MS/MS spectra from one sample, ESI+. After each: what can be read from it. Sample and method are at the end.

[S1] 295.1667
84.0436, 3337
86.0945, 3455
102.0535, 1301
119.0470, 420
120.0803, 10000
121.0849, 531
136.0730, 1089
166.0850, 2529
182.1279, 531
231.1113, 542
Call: C15H23N2O4+; most likely C15H22N2O4 as [M+H]+. No structure assigned. Class: Carboxylic acids and derivatives. A better scan would help confirm this. (p = 0.73). Observed at 1.0 min.
Structure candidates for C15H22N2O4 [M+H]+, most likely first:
- 2-(6-aminohexanoylamino)-3-(4-hydroxyphenyl)propanoic acid, NCCCCCC(=O)NC(Cc1ccc(O)cc1)C(=O)O 0.10
- H-Leu-Tyr-OH, CC(C)CC(N)C(=O)NC(Cc1ccc(O)cc1)C(=O)O 0.09
- Ile-Tyr, CCC(C)C(N)C(=O)NC(Cc1ccc(O)cc1)C(=O)O 0.03
- not listed 0.78
Fragment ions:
- 84.0436 C4H6NO+
- 120.0803 C8H10N+

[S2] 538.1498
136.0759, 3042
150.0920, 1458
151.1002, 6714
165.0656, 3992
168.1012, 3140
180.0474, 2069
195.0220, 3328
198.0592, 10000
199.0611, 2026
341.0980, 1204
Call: Ion formula probably C23H28N3O10S+. (p = 0.58). Observed at 2.2 min.
Fragment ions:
- 136.0759 C8H10NO+
- 150.0920 C9H12NO+
- 151.1002 C9H13NO+•
- 165.0656 C8H9N2O2+
- 168.1012 C9H14NO2+
- 180.0474 C9H10NOS+
- 198.0592 C9H12NO2S+

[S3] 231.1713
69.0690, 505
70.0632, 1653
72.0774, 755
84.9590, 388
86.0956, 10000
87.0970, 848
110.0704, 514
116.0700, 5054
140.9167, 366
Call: [M+H]+ of C11H22N2O3; a weak lead is H-Ile-Val-OH, CCC(C)C(N)C(=O)NC(C(=O)O)C(C)C or something close to it. (p = 0.59). Observed at 0.9 min.
Structure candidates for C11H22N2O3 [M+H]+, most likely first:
- H-Ile-Val-OH, CCC(C)C(N)C(=O)NC(C(=O)O)C(C)C 0.11
- Leucylvaline, CC(C)CC(N)C(=O)NC(C(=O)O)C(C)C 0.09
- not listed 0.80
Fragment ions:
- 69.0690 C5H9+
- 86.0956 C5H12N+
- 116.0700 C5H10NO2+

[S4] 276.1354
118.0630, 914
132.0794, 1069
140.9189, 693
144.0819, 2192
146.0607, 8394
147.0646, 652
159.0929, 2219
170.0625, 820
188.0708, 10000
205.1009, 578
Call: [M+H]+ of C14H17N3O3; a weak lead is Alanyl-tryptophan, CC(N)C(=O)NC(Cc1c[nH]c2ccccc12)C(=O)O or something close to it. (p = 0.53). Observed at 1.6 min.
Structure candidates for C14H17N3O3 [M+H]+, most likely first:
- Alanyl-tryptophan, CC(N)C(=O)NC(Cc1c[nH]c2ccccc12)C(=O)O 0.41
- not listed 0.59
Fragment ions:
- 144.0819 C10H10N+
- 146.0607 C9H8NO+
- 159.0929 C10H11N2+
- 188.0708 C11H10NO2+ loss of C3H8N2O

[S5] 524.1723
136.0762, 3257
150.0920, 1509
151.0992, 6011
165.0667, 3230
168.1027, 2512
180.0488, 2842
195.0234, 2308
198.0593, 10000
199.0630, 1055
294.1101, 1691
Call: Ion formula probably C23H30N3O9S+. (p = 0.65). Observed at 2.4 min.
Fragment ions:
- 136.0762 C8H10NO+
- 150.0920 C9H12NO+
- 151.0992 C9H13NO+•
- 165.0667 C8H9N2O2+
- 168.1027 C9H14NO2+
- 180.0488 C9H10NOS+
- 198.0593 C9H12NO2S+

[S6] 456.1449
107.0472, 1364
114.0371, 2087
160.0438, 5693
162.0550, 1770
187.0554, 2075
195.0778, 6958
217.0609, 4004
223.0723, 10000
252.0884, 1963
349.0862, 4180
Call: Tentative formulas, best first: C19H26N3O8S+, score 0.25. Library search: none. Observed at 2.1 min.

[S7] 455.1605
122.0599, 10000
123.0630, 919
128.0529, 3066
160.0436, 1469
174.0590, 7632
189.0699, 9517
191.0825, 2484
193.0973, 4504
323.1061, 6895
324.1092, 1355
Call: C19H27N4O7S+; most likely C19H26N4O7S as [M+H]+. No structure assigned. (p = 0.82). Observed at 0.6 min.
Structure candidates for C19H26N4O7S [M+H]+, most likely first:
- CC(N)C(=O)NC(C(=O)NC(C(=O)O)C1NC(C(=O)O)C(C)(C)S1)c1ccc(O)cc1 (in silico) 0.10
- not listed 0.90
Fragment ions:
- 122.0599 C7H8NO+
- 128.0529 C6H10NS+
- 160.0436 C6H10NO2S+
- 174.0590 C7H12NO2S+
- 191.0825 C10H11N2O2+
- 193.0973 C10H13N2O2+
- 323.1061 C15H19N2O4S+

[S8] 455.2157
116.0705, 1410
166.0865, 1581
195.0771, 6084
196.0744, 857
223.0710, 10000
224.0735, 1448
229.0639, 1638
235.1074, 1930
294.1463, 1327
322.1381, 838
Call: Small ions: 116.0705 C5H10NO2+. Formula: undetermined. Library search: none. Observed at 1.5 min.

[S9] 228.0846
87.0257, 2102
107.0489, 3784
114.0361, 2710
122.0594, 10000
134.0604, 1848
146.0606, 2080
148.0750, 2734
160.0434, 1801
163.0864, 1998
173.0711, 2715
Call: Formula: undetermined. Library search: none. Observed at 0.7 min.

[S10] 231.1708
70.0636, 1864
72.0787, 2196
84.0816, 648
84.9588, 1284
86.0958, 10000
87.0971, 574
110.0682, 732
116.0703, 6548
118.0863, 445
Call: [M+H]+ of C11H22N2O3; a weak lead is H-Ile-Val-OH, CCC(C)C(N)C(=O)NC(C(=O)O)C(C)C or something close to it. (p = 0.59). Observed at 0.9 min.
Structure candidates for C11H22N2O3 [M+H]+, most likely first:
- H-Ile-Val-OH, CCC(C)C(N)C(=O)NC(C(=O)O)C(C)C 0.11
- Leucylvaline, CC(C)CC(N)C(=O)NC(C(=O)O)C(C)C 0.09
- not listed 0.80
Fragment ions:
- 84.0816 C5H10N+
- 86.0958 C5H12N+
- 116.0703 C5H10NO2+
- 118.0863 C5H12NO2+

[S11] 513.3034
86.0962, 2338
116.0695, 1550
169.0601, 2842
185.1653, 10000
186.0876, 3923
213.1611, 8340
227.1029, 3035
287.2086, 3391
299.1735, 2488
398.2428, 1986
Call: C23H41N6O7+; most likely C23H40N6O7 as [M+H]+. No structure assigned. (p = 0.85). Observed at 2.4 min.
Fragment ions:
- 86.0962 C5H12N+
- 169.0601 C7H9N2O3+
- 185.1653 C10H21N2O+
- 186.0876 C7H12N3O3+
- 213.1611 C11H21N2O2+
- 287.2086 C13H27N4O3+

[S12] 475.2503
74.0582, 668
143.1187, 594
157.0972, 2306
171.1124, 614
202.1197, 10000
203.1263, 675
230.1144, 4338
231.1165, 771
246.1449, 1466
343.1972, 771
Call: Ion formula probably C19H35N6O8+. (p = 0.54). Observed at 1.6 min.
Fragment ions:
- 143.1187 C7H15N2O+
- 157.0972 C7H13N2O2+
- 171.1124 C8H15N2O2+
- 202.1197 C8H16N3O3+
- 203.1263 C6H15N6O2+
- 230.1144 C9H16N3O4+
- 246.1449 C10H20N3O4+
- 343.1972 C15H27N4O5+

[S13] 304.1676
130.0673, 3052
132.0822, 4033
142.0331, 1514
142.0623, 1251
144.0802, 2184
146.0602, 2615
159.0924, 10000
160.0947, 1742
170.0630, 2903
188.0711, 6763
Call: [M+H]+ of C16H21N3O3; a weak lead is Val-trp, CC(C)C(N)C(=O)NC(Cc1c[nH]c2ccccc12)C(=O)O or something close to it. (p = 0.59). Observed at 2.5 min.
Structure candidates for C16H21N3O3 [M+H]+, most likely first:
- Val-trp, CC(C)C(N)C(=O)NC(Cc1c[nH]c2ccccc12)C(=O)O 0.59
- 2-(2-aminopentanoylamino)-3-(1H-indol-3-yl)propanoic acid, CCCC(N)C(=O)NC(Cc1c[nH]c2ccccc12)C(=O)O 0.07
- tryptophylvaline, CC(C)C(NC(=O)C(N)Cc1c[nH]c2ccccc12)C(=O)O 0.04
- not listed 0.30
Fragment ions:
- 144.0802 C10H10N+
- 146.0602 C9H8NO+
- 159.0924 C10H11N2+
- 188.0711 C11H10NO2+

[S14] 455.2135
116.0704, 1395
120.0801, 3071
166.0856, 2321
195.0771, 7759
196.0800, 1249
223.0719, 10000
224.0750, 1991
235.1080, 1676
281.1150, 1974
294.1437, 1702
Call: Small ions: 120.0801 C8H10N+, 116.0704 C5H10NO2+. Formula: undetermined. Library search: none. Observed at 1.4 min.

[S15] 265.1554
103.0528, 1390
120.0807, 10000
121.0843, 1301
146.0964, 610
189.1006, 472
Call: [M+H]+ of C14H20N2O3; probably Phenylalanylvaline, CC(C)C(NC(=O)C(N)Cc1ccccc1)C(=O)O or a near isomer. Class: Carboxylic acids and derivatives. (p = 0.73). Observed at 1.5 min.
Structure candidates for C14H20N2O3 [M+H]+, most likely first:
- Phenylalanylvaline, CC(C)C(NC(=O)C(N)Cc1ccccc1)C(=O)O 0.46
- not listed 0.54
Fragment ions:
- 120.0807 C8H10N+
- 146.0964 C10H12N+

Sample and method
Organism or sample type: Acinonyx jubatus
Instrument: maXis
Study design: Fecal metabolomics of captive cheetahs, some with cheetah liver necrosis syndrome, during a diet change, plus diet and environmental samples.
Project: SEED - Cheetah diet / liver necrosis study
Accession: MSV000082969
